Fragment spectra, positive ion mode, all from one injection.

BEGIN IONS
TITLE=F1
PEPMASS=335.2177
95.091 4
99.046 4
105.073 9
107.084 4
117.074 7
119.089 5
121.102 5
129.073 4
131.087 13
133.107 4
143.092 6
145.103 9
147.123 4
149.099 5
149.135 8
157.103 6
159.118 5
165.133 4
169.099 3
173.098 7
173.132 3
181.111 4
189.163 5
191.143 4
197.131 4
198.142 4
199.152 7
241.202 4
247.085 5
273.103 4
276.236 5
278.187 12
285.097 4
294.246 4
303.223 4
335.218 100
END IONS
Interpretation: Tentative composition C20H31O4+. tR 327 s.

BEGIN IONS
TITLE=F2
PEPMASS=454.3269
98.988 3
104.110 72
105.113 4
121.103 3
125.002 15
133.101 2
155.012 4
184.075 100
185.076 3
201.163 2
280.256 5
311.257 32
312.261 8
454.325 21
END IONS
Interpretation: Ion formula C22H49NO6P+; adduct and structure open. tR 331 s.

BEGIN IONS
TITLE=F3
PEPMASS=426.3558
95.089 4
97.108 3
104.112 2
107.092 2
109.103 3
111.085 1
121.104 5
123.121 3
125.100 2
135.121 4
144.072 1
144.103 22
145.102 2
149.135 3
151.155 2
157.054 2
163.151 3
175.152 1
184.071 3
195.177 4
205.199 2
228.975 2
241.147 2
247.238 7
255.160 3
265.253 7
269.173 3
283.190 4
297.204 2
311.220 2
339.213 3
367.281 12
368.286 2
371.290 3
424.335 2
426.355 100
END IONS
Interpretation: Ion formula C25H48NO4+; adduct and structure open. A better scan would help confirm this. tR 365 s.

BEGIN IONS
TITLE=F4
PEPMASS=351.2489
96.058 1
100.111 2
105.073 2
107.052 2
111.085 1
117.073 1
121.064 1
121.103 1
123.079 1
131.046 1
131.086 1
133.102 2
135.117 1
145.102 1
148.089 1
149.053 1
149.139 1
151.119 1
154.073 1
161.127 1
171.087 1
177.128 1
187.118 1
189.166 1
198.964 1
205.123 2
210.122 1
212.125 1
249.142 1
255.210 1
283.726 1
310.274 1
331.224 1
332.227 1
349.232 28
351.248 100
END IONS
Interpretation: Fragments with one fitting formula: 133.102 C10H13+, 100.111 C6H14N+. No formula scored well. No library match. tR 371 s.

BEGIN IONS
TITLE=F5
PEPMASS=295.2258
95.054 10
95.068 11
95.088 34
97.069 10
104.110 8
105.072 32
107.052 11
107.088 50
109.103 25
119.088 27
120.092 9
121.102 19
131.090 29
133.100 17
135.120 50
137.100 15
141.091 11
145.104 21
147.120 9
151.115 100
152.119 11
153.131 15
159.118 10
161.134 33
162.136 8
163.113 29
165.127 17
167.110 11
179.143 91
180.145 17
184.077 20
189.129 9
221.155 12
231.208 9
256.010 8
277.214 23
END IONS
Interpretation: Ion formula C18H31O3+; adduct and structure open. A better scan would help confirm this. Much of the strong signal is not assigned to this ion. tR 372 s.

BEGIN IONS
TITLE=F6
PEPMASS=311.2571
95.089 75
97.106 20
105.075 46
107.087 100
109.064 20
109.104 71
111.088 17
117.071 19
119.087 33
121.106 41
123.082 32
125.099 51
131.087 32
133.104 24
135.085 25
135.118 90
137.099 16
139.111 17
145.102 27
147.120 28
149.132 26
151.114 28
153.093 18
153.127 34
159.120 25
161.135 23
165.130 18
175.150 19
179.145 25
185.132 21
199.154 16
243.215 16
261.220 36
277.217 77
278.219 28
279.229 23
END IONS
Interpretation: Tentative composition C19H35O3+. Much of the strong signal is not assigned to this ion. tR 372 s.

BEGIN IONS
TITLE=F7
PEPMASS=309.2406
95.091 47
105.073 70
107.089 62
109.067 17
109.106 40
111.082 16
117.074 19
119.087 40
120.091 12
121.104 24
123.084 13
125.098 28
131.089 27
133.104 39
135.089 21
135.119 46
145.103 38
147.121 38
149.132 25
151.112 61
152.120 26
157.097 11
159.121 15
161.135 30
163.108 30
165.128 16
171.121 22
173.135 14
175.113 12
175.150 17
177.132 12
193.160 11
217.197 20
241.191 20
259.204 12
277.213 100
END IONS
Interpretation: Tentative composition C19H33O3+. A better scan would help confirm this. Much of the strong signal is not assigned to this ion. tR 377 s.

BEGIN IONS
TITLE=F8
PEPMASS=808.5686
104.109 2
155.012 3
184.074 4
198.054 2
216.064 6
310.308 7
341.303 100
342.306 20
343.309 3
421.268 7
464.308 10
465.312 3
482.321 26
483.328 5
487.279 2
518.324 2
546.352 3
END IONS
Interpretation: Tentatively the lipid PS 36:0;O (C42H82NO11P, [M+H]+). Confidence 0.69. tR 382 s.
Peak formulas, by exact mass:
- 310.308 = C20H40NO+
- 341.303 = C21H41O3+
- 482.321 = C23H49NO7P+
- 483.328 = C27H47O7+

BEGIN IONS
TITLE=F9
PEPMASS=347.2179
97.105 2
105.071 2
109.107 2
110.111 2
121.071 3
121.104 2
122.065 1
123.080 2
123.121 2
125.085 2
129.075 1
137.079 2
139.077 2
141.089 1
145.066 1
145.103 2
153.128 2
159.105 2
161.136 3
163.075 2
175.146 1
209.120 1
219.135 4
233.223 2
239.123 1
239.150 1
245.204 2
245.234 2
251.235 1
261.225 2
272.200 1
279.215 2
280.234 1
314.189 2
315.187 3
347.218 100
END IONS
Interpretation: Tentative composition C21H31O4+. The call may need more than this one scan. tR 390 s.

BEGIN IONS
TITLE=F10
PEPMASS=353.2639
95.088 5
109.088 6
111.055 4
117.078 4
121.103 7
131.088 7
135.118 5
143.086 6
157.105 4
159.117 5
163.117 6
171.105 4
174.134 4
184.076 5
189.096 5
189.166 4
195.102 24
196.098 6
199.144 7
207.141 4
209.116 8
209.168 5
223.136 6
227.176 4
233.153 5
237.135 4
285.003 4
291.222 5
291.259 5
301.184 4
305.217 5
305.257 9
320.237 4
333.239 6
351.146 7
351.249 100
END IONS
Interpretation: Ion formula C21H37O4+; adduct and structure open. A better scan would help confirm this. Much of the strong signal is not assigned to this ion. tR 391 s.

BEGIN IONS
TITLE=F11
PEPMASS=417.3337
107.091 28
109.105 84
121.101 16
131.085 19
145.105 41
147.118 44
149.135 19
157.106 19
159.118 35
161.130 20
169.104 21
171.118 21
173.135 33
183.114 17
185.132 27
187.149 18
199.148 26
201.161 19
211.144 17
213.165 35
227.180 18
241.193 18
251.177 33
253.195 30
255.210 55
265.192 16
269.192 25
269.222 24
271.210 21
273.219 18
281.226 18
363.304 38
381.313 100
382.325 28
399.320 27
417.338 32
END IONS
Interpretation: Ion formula C27H45O3+; adduct and structure open. Much of the strong signal is not assigned to this ion. tR 392 s.

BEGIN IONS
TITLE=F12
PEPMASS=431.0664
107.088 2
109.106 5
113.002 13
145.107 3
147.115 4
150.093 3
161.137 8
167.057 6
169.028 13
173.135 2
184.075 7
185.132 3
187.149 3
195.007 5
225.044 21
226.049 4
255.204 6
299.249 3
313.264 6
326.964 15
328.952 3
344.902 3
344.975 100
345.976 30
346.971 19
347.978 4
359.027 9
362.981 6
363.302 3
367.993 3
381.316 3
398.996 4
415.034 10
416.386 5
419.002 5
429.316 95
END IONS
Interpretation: Reads as inorganic or metal-containing ion. A better scan would help confirm this. Confidence 0.57. tR 394 s.

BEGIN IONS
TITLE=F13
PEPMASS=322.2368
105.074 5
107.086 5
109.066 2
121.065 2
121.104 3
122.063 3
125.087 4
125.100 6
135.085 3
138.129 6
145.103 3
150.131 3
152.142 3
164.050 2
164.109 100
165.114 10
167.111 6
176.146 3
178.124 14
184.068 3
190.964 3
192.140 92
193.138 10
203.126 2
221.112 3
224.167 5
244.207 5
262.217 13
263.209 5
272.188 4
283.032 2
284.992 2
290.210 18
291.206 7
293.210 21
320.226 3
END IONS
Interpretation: Tentative composition C19H32NO3+. A better scan would help confirm this. Confidence 0.77. tR 397 s.
Peak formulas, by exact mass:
- 107.086 = C8H11+
- 164.109 = C10H14NO+
- 178.124 = C11H16NO+
- 192.140 = C12H18NO+
- 244.207 = C17H26N+
- 262.217 = C17H28NO+
- 290.210 = C18H28NO2+
- 293.210 = C18H29O3+

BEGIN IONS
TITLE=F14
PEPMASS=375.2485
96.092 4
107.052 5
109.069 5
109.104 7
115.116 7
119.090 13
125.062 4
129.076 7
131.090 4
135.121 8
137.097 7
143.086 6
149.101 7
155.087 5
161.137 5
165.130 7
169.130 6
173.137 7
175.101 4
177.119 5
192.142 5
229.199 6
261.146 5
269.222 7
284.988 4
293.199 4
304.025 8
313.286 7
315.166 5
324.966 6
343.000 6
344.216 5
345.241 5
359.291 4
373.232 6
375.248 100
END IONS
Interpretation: Tentative composition C23H35O4+. A better scan would help confirm this. tR 397 s.

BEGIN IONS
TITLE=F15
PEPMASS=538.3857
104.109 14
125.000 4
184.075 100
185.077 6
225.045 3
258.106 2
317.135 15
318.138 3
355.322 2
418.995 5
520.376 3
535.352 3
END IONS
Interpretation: Tentatively the lipid LPC 19:0 (C27H56NO7P, [M+H]+). Confidence 0.53. tR 397 s.
Peak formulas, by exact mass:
- 125.000 = C2H6O4P+

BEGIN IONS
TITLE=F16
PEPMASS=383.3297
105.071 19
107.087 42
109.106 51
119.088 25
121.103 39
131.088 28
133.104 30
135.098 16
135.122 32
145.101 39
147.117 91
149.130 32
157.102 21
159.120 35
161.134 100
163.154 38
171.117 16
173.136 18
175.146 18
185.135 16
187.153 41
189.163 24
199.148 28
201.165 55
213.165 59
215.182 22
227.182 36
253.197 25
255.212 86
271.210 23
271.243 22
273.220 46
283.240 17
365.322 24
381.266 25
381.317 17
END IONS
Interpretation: Ion formula C27H43O+; adduct and structure open. A better scan would help confirm this. tR 398 s.

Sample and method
Source given for the study: animalia
MS platform: maXis
Preparation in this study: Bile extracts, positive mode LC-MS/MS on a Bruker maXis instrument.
This injection: material: bile; method: positive mode LC-MS/MS, maXis
Study: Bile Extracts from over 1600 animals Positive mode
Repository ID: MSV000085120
